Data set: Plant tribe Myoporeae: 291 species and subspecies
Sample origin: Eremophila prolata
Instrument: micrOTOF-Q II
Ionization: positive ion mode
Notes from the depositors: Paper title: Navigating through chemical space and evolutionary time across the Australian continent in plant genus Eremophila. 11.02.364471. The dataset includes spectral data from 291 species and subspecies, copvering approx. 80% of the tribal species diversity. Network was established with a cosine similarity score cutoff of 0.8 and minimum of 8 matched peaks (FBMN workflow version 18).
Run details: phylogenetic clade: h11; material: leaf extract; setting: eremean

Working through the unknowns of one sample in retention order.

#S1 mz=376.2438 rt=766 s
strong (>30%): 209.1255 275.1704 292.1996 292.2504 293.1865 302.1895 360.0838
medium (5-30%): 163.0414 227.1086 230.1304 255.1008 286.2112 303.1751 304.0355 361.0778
Ion formula probably C22H34NO4+. This scan alone may not settle the call.

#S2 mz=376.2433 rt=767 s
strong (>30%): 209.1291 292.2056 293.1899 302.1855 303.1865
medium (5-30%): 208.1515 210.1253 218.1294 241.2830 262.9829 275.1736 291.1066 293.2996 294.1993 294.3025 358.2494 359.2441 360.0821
Ion formula probably C22H34NO4+. This scan alone may not settle the call. Confidence 0.79.
Peak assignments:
  m/z 292.2056 C21H26N+
  m/z 293.1899 C21H25O+

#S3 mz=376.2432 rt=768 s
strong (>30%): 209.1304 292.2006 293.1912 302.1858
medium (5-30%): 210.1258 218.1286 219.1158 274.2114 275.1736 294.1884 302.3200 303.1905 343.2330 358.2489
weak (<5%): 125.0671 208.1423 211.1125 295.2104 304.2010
Ion formula probably C22H34NO4+. This scan alone may not settle the call. Confidence 0.77.
Peak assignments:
  m/z 293.1912 C21H25O+
  m/z 294.1884 C20H24NO+

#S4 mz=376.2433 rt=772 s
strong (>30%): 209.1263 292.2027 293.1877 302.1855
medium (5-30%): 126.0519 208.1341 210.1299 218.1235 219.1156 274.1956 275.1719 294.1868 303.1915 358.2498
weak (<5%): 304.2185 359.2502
Ion formula probably C22H34NO4+. This scan alone may not settle the call. Confidence 0.56.
Peak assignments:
  m/z 208.1341 C12H18NO2+
  m/z 293.1877 C21H25O+
  m/z 294.1868 C20H24NO+

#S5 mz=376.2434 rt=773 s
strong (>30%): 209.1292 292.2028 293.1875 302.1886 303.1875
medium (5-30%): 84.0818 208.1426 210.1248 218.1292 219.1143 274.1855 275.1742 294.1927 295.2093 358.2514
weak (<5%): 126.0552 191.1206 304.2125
Ion formula probably C22H34NO4+. This scan alone may not settle the call.

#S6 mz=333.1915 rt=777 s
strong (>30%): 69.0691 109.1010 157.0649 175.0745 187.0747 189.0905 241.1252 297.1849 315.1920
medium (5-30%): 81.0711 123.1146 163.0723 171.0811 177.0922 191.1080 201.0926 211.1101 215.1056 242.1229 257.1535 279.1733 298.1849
Likely calcium adduct ion: CaC16H34O2Cl+. Confidence 0.64.

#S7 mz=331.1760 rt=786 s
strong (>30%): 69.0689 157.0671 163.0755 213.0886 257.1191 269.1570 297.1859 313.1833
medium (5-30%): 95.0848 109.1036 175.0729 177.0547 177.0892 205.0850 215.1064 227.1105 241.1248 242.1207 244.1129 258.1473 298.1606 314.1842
Likely calcium adduct ion: CaC14H31N2O2S+. Confidence 0.60.

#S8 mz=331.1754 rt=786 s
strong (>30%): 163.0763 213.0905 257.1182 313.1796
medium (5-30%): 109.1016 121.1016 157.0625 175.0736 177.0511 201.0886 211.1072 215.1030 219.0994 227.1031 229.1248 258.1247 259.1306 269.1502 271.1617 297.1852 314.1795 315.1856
Likely calcium adduct ion: CaC14H31N2O2S+. Confidence 0.60.

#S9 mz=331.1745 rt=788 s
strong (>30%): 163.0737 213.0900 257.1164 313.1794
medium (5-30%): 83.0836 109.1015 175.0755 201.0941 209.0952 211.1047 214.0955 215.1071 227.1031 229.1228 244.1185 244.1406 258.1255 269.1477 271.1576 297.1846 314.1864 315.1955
Likely calcium adduct ion: CaC14H31N2O2S+. Confidence 0.60.

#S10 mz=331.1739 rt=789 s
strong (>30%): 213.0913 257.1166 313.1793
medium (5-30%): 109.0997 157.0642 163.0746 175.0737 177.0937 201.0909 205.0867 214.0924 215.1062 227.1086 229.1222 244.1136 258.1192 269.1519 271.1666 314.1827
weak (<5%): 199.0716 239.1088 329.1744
Likely calcium adduct ion: CaC14H31N2O2S+. Confidence 0.60.

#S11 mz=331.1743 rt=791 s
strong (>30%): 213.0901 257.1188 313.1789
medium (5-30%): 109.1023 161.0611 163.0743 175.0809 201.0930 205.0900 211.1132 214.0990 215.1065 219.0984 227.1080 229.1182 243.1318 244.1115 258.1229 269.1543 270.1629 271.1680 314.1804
Likely calcium adduct ion: CaC14H31N2O2S+. Confidence 0.60.

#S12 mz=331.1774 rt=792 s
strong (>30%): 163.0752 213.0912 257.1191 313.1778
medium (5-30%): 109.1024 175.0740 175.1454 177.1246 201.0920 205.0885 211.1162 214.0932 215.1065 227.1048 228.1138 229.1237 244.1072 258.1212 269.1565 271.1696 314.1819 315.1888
Likely calcium adduct ion: CaC14H31N2O2S+. Confidence 0.60.

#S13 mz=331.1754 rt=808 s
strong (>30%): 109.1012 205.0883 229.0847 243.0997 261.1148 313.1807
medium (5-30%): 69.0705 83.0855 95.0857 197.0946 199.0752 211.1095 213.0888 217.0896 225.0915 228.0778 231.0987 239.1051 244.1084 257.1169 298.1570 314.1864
Ion formula probably C16H27O7+. The call may need more than this one scan. Confidence 0.55.
Peak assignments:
  m/z 69.0705 C5H9+
  m/z 83.0855 C6H11+
  m/z 95.0857 C7H11+
  m/z 109.1012 C8H13+
  m/z 197.0946 C14H13O+
  m/z 199.0752 C13H11O2+
  m/z 211.1095 C15H15O+
  m/z 213.0888 C14H13O2+
  m/z 229.0847 C14H13O3+
  m/z 231.0987 C14H15O3+
  m/z 243.0997 C15H15O3+
  m/z 261.1148 C15H17O4+

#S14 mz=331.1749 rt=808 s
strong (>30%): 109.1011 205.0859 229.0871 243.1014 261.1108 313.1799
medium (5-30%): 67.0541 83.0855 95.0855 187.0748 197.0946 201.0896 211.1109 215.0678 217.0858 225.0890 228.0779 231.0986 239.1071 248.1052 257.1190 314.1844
Ion formula probably C16H27O7+. The call may need more than this one scan. Confidence 0.54.
Peak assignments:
  m/z 67.0541 C5H7+
  m/z 83.0855 C6H11+
  m/z 95.0855 C7H11+
  m/z 109.1011 C8H13+
  m/z 197.0946 C14H13O+
  m/z 201.0896 C13H13O2+
  m/z 211.1109 C15H15O+
  m/z 215.0678 C13H11O3+
  m/z 217.0858 C13H13O3+
  m/z 229.0871 C14H13O3+
  m/z 231.0986 C14H15O3+
  m/z 243.1014 C15H15O3+
  m/z 261.1108 C15H17O4+

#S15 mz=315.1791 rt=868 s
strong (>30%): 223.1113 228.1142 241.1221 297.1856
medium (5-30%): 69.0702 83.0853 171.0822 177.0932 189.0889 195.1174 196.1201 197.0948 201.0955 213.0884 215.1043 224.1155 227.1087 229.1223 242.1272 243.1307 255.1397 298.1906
Likely calcium adduct ion: CaC13H32O4Na+. Confidence 0.67.

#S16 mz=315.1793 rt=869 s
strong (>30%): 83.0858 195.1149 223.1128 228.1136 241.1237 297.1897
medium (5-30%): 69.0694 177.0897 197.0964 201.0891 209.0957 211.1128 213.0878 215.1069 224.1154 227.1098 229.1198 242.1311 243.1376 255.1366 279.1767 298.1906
Likely calcium adduct ion: CaC13H32O4Na+. Confidence 0.67.

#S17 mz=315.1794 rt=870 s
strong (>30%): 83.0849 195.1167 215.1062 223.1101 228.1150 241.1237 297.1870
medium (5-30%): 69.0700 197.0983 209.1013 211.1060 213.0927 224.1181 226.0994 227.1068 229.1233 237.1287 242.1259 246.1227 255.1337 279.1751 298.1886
Likely calcium adduct ion: CaC13H32O4Na+. Confidence 0.67.

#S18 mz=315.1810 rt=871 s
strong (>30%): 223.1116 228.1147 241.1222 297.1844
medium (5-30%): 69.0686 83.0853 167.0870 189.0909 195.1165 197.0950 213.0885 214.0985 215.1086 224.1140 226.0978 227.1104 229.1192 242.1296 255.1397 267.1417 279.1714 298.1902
Likely calcium adduct ion: CaC13H32O4Na+. Confidence 0.67.

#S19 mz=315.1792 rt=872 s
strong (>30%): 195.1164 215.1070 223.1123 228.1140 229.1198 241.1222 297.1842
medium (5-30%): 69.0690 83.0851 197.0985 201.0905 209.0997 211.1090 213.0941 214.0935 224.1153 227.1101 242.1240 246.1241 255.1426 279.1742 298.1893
Likely calcium adduct ion: CaC13H32O4Na+. Confidence 0.67.

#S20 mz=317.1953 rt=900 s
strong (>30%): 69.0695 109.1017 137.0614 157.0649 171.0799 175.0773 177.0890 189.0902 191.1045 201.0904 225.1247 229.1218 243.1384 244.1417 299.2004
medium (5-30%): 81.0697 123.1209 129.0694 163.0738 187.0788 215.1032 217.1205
Likely calcium adduct ion: CaC11H32N3O3Na+. Confidence 0.64.

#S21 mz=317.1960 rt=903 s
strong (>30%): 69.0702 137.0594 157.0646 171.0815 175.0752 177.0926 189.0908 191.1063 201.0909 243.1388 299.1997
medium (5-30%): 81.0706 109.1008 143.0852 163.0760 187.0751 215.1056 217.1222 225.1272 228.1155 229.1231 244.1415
Likely calcium adduct ion: CaC11H32N3O3Na+. Confidence 0.64.

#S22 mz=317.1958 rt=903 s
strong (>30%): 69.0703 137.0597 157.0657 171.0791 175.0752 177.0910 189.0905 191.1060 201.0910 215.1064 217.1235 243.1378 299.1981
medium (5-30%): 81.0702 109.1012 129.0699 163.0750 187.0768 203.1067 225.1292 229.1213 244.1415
Likely calcium adduct ion: CaC11H32N3O3Na+. Confidence 0.64.
